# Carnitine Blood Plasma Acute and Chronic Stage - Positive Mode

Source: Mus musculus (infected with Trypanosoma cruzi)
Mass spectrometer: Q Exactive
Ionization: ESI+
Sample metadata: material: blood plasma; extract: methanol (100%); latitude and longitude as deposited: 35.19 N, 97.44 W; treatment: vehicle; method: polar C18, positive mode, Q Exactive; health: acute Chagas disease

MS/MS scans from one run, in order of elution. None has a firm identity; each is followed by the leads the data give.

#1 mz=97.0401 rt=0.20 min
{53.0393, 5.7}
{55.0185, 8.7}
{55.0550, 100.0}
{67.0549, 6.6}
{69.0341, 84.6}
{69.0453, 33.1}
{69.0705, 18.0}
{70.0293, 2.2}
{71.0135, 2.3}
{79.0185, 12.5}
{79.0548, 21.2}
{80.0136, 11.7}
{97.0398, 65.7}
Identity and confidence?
Ion formula probably C4H5N2O+. Another ion of the same compound would help confirm this.

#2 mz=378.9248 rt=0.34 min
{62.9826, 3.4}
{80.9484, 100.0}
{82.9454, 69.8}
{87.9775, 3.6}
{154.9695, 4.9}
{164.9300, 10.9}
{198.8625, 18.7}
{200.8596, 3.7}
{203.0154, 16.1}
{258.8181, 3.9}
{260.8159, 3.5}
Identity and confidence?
Likely inorganic or metal-containing ion.

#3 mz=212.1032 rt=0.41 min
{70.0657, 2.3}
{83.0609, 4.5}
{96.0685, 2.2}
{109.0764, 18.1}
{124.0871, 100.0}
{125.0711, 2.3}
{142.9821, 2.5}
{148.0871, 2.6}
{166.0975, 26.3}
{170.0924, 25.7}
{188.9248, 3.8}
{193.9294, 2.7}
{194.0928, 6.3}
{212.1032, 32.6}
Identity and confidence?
Peaks explained: 170.0924 C7H12N3O2+, 166.0975 C8H12N3O+, 124.0871 C6H10N3+, 109.0764 C6H9N2+. [M+H]+ of C9H13N3O3; best candidate, uncertain: N-Acetyl-1-methyl-histidine, CC(=O)NC(Cc1cn(C)cn1)C(=O)O.
Candidates for C9H13N3O3 [M+H]+, with the chance of each: N-Acetyl-1-methyl-histidine, CC(=O)NC(Cc1cn(C)cn1)C(=O)O (52%); N-Acetyl-3-methylhistidine, CC(=O)NC(Cc1cncn1C)C(=O)O (5%); other (43%)

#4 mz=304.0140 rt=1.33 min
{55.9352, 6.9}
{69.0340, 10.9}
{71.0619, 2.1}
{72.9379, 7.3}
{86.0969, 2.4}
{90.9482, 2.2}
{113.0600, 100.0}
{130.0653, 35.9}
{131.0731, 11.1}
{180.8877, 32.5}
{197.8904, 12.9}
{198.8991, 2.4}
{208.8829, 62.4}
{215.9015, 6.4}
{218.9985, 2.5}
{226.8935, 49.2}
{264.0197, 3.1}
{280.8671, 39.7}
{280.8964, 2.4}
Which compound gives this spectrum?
Main product ions: 130.0653 C9H8N+, 113.0600 C6H9O2+. Ion formula probably C12H12Cl2NO4+. Much of the strong signal is not assigned to this ion.

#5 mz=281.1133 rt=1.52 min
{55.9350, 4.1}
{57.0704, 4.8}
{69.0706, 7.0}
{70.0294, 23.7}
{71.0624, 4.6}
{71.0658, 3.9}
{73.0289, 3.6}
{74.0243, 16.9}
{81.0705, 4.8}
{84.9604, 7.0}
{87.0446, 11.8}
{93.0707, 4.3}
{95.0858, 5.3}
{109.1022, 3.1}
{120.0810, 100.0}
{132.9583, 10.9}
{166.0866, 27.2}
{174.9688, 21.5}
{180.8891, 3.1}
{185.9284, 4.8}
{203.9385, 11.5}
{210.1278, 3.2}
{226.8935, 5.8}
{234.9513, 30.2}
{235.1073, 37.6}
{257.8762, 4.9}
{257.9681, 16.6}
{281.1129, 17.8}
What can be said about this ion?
Fragments: 235.1073 C12H15N2O3+, 166.0866 C9H12NO2+, 120.0810 C8H10N+, 70.0294 C3H4NO+. [M+H]+ of C13H16N2O5; a weak lead is Asp-Phe, NC(CC(=O)O)C(=O)NC(Cc1ccccc1)C(=O)O or something close to it.
Candidates for C13H16N2O5 [M+H]+, with the chance of each: Asp-Phe, NC(CC(=O)O)C(=O)NC(Cc1ccccc1)C(=O)O (46%); beta-aspartyl-phenylalanine, NC(CC(=O)NC(Cc1ccccc1)C(=O)O)C(=O)O (15%); H-phe-asp-oh, NC(Cc1ccccc1)C(=O)NC(CC(=O)O)C(=O)O (12%); other (27%)

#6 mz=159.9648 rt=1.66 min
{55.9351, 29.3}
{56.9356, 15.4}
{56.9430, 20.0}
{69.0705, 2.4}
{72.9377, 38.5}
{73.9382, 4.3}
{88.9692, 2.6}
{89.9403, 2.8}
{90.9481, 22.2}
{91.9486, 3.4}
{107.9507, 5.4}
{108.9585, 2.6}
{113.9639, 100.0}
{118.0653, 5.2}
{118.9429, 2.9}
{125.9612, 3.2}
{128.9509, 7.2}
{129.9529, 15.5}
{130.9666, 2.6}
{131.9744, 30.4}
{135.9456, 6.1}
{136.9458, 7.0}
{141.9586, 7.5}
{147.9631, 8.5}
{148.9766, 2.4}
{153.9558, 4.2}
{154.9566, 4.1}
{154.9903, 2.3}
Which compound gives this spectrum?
Likely inorganic or metal-containing ion.

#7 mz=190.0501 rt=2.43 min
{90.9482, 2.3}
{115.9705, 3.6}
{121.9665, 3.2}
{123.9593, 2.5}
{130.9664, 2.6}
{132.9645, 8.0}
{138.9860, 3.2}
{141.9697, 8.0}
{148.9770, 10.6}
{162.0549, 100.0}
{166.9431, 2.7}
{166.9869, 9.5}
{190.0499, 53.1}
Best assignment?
Ion C10H8NO3+, likely [M+H]+ of C10H7NO3; structure open. A better scan would help confirm this.
Candidates for C10H7NO3 [M+H]+, with the chance of each: Kynurenic acid, O=C(O)c1cc(=O)c2ccccc2[nH]1 (27%); 8-amino-4-hydroxynaphthalene-1,2-dione, Nc1cccc2c1C(=O)C(=O)C=C2O (3%); (4-oxo-1H-quinolin-2-yl) formate, O=COc1cc(=O)c2ccccc2[nH]1 (3%); other (67%)

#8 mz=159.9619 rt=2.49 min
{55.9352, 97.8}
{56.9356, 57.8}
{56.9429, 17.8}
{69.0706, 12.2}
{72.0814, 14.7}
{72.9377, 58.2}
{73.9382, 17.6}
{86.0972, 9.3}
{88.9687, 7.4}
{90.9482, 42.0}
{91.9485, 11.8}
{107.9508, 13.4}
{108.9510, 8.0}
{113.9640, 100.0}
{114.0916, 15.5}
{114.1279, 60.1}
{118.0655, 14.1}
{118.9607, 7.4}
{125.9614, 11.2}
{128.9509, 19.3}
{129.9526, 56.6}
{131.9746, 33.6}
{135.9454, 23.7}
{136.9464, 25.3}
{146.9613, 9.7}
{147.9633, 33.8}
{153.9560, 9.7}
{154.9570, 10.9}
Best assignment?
Likely inorganic or metal-containing ion.

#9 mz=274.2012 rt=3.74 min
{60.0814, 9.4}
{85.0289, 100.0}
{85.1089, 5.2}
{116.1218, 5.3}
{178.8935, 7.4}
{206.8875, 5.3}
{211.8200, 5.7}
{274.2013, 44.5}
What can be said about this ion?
Ion formula probably C14H28NO4+.

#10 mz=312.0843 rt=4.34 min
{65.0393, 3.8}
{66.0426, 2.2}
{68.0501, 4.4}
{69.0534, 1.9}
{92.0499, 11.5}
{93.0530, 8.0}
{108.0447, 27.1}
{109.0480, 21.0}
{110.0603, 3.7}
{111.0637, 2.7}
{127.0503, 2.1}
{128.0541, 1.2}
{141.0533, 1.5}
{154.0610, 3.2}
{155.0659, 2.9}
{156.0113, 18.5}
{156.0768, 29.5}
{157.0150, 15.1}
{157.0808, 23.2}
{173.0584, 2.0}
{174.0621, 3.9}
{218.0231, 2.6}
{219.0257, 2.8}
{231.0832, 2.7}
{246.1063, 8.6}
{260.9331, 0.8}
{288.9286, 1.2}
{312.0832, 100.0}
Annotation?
[M+H]+ of C12H14N4O4S; best candidate, uncertain: Sulfadimethoxine, COc1cc(NS(=O)(=O)c2ccc(N)cc2)nc(OC)n1. The selected precursor is its M+1 isotope peak.

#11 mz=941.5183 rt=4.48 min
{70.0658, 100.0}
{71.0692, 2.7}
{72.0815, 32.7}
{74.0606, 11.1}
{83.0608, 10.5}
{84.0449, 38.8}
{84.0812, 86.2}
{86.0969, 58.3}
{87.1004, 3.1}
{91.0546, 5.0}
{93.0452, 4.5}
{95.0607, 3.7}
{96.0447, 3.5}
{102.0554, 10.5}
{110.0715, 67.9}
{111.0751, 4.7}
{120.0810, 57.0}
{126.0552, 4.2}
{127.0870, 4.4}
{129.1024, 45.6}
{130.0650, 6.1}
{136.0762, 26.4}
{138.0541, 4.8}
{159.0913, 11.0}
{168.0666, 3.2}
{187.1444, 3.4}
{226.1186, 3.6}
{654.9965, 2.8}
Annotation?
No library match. No formula scored well. Fragments with one fitting formula: 110.0715 C5H8N3+, 84.0812 C5H10N+, 70.0658 C4H8N+. Possible markers: 110.0715 (histidine immonium), 84.0812 (lysine or pipecolate immonium), 70.0658 (proline immonium).

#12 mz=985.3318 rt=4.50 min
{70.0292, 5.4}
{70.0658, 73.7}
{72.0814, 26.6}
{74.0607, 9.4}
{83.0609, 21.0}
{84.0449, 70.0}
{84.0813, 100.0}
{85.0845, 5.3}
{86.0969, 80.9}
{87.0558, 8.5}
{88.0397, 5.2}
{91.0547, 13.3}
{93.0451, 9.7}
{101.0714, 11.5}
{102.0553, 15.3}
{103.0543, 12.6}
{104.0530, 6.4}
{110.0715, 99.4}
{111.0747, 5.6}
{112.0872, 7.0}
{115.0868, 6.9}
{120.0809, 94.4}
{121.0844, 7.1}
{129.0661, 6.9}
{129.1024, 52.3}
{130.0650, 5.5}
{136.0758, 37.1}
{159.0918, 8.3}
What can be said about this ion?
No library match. No formula scored well. Fragments with one fitting formula: 120.0809 C8H10N+, 110.0715 C5H8N3+, 84.0813 C5H10N+. Possible markers: 120.0809 (phenylalanine immonium), 110.0715 (histidine immonium), 84.0813 (lysine or pipecolate immonium).

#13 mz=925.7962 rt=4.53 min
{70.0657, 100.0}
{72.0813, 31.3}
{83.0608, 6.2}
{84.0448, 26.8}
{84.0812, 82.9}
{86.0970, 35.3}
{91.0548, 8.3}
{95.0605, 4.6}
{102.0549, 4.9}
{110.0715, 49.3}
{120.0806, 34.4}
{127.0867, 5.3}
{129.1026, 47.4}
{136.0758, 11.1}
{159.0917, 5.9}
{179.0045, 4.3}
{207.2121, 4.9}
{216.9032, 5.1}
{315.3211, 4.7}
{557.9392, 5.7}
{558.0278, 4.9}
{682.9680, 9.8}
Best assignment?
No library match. No formula scored well. Fragments with one fitting formula: 110.0715 C5H8N3+, 84.0812 C5H10N+, 70.0657 C4H8N+. Possible markers: 110.0715 (histidine immonium), 84.0812 (lysine or pipecolate immonium), 70.0657 (proline immonium).

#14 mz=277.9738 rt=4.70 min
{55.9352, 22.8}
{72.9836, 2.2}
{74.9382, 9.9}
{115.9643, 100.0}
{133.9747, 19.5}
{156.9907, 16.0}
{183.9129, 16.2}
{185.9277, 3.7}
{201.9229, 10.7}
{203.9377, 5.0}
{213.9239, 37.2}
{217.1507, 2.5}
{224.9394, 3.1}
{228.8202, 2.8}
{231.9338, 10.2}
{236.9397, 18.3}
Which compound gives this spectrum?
Likely inorganic or metal-containing ion.

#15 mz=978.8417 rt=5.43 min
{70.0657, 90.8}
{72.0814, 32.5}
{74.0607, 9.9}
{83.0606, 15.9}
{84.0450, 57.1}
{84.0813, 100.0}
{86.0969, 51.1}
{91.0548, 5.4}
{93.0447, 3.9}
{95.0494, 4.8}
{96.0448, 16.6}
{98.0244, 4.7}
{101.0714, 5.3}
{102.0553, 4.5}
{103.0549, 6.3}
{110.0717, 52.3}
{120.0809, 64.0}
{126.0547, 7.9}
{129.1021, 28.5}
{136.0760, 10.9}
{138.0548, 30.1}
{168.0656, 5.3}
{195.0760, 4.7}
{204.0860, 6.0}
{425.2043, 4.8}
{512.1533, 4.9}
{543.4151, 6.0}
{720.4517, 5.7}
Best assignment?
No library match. No formula scored well. Fragments with one fitting formula: 120.0809 C8H10N+, 84.0813 C5H10N+, 70.0657 C4H8N+. Possible markers: 120.0809 (phenylalanine immonium), 84.0813 (lysine or pipecolate immonium), 70.0657 (proline immonium).

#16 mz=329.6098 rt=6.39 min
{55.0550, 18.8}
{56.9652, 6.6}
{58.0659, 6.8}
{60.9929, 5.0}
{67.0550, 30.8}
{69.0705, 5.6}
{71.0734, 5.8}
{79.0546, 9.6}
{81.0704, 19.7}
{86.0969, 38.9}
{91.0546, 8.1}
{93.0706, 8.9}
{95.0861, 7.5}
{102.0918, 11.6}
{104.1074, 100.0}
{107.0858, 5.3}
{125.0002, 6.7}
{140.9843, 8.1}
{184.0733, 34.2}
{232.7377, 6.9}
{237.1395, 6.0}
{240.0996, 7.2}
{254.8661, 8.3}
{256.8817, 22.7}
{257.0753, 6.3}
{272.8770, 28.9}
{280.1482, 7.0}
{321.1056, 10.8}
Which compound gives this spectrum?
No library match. No formula scored well. Fragments with one fitting formula: 104.1074 C5H14NO+, 86.0969 C5H12N+, 67.0550 C5H7+. Possible markers: 104.1074 (choline).

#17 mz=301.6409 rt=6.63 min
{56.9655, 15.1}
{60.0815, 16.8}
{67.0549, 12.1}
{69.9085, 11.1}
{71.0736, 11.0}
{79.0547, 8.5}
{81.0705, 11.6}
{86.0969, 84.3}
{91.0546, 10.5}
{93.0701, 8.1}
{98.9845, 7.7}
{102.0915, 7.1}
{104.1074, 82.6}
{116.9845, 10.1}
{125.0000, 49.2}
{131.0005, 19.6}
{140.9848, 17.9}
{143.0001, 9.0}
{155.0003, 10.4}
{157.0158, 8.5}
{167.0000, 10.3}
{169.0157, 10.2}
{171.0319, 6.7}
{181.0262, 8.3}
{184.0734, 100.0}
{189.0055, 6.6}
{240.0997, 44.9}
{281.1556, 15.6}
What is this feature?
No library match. No formula scored well. Fragments with one fitting formula: 86.0969 C5H12N+, 67.0549 C5H7+, 60.0815 C3H10N+.

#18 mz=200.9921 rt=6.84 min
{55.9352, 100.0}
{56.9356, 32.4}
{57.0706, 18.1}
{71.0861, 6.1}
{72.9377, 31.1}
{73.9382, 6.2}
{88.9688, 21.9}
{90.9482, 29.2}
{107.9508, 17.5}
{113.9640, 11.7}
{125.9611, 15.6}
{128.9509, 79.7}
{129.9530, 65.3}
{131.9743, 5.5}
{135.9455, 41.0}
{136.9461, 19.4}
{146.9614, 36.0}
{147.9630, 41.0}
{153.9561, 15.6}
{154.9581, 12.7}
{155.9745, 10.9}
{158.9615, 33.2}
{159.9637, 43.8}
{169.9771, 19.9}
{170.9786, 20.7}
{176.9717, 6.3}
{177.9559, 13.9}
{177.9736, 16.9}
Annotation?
Likely inorganic or metal-containing ion.

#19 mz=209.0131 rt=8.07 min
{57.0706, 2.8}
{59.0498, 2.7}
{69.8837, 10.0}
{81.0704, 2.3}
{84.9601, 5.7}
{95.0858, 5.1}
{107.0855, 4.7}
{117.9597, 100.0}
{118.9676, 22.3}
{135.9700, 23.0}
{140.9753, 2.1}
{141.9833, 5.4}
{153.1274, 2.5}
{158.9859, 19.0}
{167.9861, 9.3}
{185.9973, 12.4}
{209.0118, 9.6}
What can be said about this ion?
Likely inorganic or metal-containing ion.
